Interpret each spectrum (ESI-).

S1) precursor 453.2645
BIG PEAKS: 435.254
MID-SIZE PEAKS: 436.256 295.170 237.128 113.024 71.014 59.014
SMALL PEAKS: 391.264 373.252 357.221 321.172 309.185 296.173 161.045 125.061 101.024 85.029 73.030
The ion is C28H37O5-. CE 27.5.

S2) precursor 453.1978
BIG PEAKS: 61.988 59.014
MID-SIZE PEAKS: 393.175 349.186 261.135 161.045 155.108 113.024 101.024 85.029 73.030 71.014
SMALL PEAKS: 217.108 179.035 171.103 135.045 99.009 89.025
The ion is C19H33O12-. CE 27.5.
Annotated peaks: 261.135 = C12H21O6- (C7H12O6 lost); 217.108 = C10H17O5-; 179.035 = C9H7O4-; 171.103 = C9H15O3-; 161.045 = C6H9O5-; 155.108 = C9H15O2-; 135.045 = C8H7O2-; 113.024 = C5H5O3-; 101.024 = C4H5O3-; 99.009 = C4H3O3-; 89.025 = C3H5O3-; 85.029 = C4H5O2-; 73.030 = C3H5O2-; 71.014 = C3H3O2-; 59.014 = C2H3O2-

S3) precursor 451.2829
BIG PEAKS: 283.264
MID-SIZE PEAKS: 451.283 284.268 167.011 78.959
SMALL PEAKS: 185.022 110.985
Likely CCCCCCCCCCCCCCCCCC(=O)OCC(O)COP(=O)(O)OC or a close isomer (C22H45O7P, [M-H]-). Likely class: Glycerophospholipids. CE 27.5.
Possible structures for C22H45O7P [M-H]- (probability): 0.72 CCCCCCCCCCCCCCCCCC(=O)OCC(O)COP(=O)(O)OC; 0.03 CCCCCCCCCCCCCCCCCC(=O)OC(CO)COP(=O)(O)OC (in silico); 0.25 other
Annotated peaks: 451.283 = C22H44O7P- precursor; 283.264 = C18H35O2- (C4H9O5P lost); 167.011 = C4H8O5P-; 110.985 = CH4O4P-; 78.959 = O3P-

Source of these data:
Organism listed for the study: Lycium chinense
Instrument: Q Exactive
Dataset: Reference metabolome of Lycium chinense, several tissues, redundant spectra removed
